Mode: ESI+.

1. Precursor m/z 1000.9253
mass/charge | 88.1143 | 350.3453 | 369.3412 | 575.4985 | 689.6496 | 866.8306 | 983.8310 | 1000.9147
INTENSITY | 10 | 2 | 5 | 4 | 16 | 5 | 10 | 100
Ion formula probably C64H122NO6+. This scan alone may not settle the call. Eluted at 11.0 min.

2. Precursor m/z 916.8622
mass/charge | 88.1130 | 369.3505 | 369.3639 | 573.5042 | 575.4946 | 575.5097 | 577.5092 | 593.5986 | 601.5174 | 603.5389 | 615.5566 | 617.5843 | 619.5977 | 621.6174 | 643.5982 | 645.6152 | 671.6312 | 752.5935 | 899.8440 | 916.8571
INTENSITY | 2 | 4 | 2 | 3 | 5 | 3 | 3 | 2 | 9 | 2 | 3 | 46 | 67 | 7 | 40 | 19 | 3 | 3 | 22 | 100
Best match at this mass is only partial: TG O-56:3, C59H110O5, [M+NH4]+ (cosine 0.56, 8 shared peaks). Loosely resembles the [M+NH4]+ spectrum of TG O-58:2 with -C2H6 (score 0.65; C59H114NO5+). No confident formula. Eluted at 11.3 min.

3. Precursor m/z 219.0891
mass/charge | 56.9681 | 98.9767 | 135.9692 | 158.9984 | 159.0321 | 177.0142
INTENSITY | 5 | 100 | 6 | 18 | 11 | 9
Reads as metal adduct ion. Eluted at 11.3 min.

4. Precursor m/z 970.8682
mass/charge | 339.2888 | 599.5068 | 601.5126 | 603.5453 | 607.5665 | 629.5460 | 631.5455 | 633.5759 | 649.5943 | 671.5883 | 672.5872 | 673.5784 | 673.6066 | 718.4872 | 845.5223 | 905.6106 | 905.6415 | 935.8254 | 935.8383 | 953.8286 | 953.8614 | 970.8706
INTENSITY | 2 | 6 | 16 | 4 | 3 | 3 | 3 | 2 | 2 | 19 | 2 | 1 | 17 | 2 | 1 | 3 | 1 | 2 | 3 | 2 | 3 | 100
The ion is C62H116NO6+. This scan alone may not settle the call. Eluted at 11.0 min.

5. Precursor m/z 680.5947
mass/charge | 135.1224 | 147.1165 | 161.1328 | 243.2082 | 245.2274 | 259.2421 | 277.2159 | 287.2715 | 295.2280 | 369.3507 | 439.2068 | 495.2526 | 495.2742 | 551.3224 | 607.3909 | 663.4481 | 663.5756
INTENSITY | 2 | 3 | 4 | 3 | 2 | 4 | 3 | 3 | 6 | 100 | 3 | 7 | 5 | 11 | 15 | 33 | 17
label | - | - | C12H17+ | - | - | - | - | - | - | C27H45+ | - | - | - | - | - | - | -
Tentatively CCCc1oc(CCCCCCCCC(=O)OC2CCC3(C)C(=CCC4C3CCC3(C)C(C(C)CCCC(C)C)CCC43)C2)c(C)c1C or a related isomer (C45H74O3, [M+NH4]+). Class: Steroids and steroid derivatives. Eluted at 10.1 min.

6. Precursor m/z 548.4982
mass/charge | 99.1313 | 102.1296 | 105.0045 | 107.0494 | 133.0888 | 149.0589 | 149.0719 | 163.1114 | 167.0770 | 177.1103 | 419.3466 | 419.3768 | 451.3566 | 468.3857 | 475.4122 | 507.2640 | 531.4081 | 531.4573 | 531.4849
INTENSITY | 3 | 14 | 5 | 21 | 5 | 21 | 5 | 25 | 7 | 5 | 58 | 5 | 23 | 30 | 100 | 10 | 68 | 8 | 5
Ion formula probably C35H66NO3+. This scan alone may not settle the call. Eluted at 11.4 min.

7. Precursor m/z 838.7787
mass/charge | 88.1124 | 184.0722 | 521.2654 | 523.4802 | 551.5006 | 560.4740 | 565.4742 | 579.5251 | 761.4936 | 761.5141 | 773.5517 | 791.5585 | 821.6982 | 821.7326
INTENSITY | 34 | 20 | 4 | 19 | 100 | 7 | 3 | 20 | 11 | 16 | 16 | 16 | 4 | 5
label | - | C9H12O4+• | - | - | C35H67O4+ | - | - | - | - | - | - | - | - | -
The ion is C52H104NO6+. Class: Glycerolipids. This scan alone may not settle the call. Eluted at 10.1 min.

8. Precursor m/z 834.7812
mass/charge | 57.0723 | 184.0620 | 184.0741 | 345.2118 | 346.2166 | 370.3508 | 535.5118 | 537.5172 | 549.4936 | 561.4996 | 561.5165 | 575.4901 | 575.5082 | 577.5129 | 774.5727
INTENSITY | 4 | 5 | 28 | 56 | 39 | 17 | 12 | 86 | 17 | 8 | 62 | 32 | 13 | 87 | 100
The ion is C53H104NO5+. This scan alone may not settle the call. Eluted at 10.9 min.

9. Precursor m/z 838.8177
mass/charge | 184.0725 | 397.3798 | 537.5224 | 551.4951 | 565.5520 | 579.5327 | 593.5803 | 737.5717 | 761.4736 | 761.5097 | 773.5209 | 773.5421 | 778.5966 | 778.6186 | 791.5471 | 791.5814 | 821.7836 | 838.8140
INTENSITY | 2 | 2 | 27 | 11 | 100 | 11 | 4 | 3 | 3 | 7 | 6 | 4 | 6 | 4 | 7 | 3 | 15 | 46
label | - | - | C35H69O3+ | - | C37H73O3+ | - | - | - | - | - | - | - | - | - | - | - | - | C53H108NO5+ (precursor)
Ion formula probably C53H108NO5+. Eluted at 11.2 min.

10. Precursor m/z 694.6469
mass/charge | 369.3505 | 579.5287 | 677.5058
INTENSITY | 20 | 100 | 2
The ion is C47H84NO2+. This scan alone may not settle the call. Some main peaks are unassigned, so the spectrum may be mixed. Eluted at 11.2 min.

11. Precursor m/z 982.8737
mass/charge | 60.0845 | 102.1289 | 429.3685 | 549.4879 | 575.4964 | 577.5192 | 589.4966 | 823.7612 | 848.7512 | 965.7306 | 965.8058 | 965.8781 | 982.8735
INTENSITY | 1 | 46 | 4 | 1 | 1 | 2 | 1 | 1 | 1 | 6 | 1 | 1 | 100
Ion formula probably C63H116NO6+. This scan alone may not settle the call. Eluted at 10.4 min.

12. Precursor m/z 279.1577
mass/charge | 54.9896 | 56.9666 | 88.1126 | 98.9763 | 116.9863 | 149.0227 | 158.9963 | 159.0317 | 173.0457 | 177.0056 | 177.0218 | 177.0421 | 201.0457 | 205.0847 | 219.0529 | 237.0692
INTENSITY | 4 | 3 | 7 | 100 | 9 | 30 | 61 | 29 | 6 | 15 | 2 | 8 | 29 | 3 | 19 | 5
Probably not a sample metabolite as such: calcium adduct ion, CaC10H27N2O4+. Eluted at 11.3 min.

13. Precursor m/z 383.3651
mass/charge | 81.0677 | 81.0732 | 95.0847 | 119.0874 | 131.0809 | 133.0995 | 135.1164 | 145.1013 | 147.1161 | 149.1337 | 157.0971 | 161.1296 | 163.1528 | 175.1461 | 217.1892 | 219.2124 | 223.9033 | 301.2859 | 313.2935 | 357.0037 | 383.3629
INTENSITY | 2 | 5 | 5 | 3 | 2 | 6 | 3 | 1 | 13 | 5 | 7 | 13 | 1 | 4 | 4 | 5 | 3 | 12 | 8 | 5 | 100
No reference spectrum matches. No confident formula. Low-mass fragments fit 147.1161 C11H15+, 145.1013 C11H13+, 135.1164 C10H15+, 131.0809 C5H11N2O2+, 95.0847 C7H11+. Eluted at 11.2 min.

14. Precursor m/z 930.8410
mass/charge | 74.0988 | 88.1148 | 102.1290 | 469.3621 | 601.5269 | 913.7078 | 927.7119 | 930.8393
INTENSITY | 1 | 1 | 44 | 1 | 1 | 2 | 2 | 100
Ion formula probably C59H112NO6+. This scan alone may not settle the call. Eluted at 10.2 min.

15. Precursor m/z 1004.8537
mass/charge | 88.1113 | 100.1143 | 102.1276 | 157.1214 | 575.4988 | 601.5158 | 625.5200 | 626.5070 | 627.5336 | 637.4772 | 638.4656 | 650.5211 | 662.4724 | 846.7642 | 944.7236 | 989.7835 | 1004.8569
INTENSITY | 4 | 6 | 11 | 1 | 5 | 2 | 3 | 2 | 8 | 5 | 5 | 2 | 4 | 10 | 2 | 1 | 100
label | C5H14N+ | - | C6H16N+ | C9H17O2+ | C37H67O4+ | C39H69O4+ | C41H69O4+ | - | C41H71O4+ | C41H65O5+ | - | C43H70O4+• | - | C57H100NO3+ | - | - | C65H114NO6+ (precursor)
Ion formula probably C65H114NO6+. This scan alone may not settle the call. Eluted at 10.2 min.

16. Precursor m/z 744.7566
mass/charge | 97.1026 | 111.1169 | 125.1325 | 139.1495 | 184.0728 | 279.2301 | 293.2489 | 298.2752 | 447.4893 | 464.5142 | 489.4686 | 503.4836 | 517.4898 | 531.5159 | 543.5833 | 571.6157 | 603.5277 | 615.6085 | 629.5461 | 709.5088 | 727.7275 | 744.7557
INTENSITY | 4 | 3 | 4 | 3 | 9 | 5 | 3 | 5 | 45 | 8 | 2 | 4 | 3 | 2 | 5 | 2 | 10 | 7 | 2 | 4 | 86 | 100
label | - | - | C9H17+ | - | - | C18H31O2+ | - | C18H36NO2+ | C32H63+ | - | - | C34H63O2+ | - | - | C39H75+ | - | - | C42H79O2+ | - | - | C50H95O2+ | C50H98NO2+ (precursor)
Likely formula C50H94O2 ([M+NH4]+, ion C50H98NO2+). Eluted at 11.5 min.
Candidates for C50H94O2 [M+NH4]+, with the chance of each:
  dotriacontyl (9Z,12Z,15Z)-octadeca-9,12,15-trienoate, CCC=CCC=CCC=CCCCCCCCC(=O)OCCCCCCCCCCCCCCCCCCCCCCCCCCCCCCCC 0.28
  CCC=CCC=CCC=CCCCCCCCC(=O)OCCCCCCCCCCCCCCCCCCCCCCCCCCCCC(C)CC 0.08
  CCC=CCC=CCC=CCCCCCCCC(=O)OCCCCCCCCCCCCCCCCCCCCCCCCCCCCCC(C)C 0.07
  not listed 0.57

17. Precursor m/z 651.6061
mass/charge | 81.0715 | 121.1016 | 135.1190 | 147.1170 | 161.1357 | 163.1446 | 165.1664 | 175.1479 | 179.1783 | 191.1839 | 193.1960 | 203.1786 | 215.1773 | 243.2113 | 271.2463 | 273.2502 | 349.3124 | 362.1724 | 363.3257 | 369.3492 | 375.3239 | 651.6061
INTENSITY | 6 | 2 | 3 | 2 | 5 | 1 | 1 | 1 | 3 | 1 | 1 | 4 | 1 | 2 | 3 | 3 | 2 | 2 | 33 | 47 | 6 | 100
label | - | - | - | C11H15+ | - | - | - | - | C13H23+ | - | - | C15H23+ | - | C18H27+ | - | - | - | - | C24H43O2+ | C27H45+ | C25H43O2+ | C45H79O2+ (precursor)
Tentatively the lipid CE 18:1 (C45H78O2, [M+H]+). Eluted at 11.0 min.

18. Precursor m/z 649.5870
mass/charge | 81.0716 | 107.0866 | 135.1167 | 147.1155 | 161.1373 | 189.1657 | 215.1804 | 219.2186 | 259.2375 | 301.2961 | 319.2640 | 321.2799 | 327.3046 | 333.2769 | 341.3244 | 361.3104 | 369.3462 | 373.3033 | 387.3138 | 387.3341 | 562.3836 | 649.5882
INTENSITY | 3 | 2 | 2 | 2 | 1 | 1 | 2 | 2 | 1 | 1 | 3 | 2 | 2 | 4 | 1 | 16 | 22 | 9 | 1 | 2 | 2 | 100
The ion is C45H77O2+. This scan alone may not settle the call. Eluted at 10.8 min.

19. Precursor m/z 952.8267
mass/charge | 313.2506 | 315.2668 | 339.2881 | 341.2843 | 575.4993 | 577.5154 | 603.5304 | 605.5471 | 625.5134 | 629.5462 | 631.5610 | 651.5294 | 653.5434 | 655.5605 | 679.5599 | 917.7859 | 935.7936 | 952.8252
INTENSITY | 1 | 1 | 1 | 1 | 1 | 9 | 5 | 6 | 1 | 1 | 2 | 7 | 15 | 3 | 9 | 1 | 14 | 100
label | C22H33O+ | C22H35O+ | C21H39O3+ | C24H37O+ | C37H67O4+ | C37H69O4+ | C39H71O4+ | C39H73O4+ | C41H69O4+ | C41H73O4+ | C41H75O4+ | C43H71O4+ | - | C43H75O4+ | C45H75O4+ | - | - | C61H110NO6+ (precursor)
The ion is C61H110NO6+. Class: Glycerolipids. Eluted at 10.6 min.

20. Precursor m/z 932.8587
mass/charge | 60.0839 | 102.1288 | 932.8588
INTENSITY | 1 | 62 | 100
The ion is C59H114NO6+. This scan alone may not settle the call. Eluted at 10.4 min.

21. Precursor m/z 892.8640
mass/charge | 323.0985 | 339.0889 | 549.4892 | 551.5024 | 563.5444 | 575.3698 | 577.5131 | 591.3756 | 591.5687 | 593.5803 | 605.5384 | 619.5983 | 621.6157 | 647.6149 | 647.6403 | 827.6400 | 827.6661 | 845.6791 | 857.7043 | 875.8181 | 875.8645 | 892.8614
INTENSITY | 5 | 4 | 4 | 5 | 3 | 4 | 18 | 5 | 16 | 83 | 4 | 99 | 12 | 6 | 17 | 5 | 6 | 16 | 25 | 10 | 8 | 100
The ion is C57H114NO5+. This scan alone may not settle the call. Eluted at 11.6 min.

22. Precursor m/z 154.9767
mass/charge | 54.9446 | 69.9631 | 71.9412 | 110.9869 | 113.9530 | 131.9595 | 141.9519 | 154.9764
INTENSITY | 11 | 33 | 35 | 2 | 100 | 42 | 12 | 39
Reads as inorganic or metal-containing ion. Eluted at 11.6 min.

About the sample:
Organism: Homo sapiens
Time: visit 3
Clinical group: metabolic syndrome
Material: plasma
Data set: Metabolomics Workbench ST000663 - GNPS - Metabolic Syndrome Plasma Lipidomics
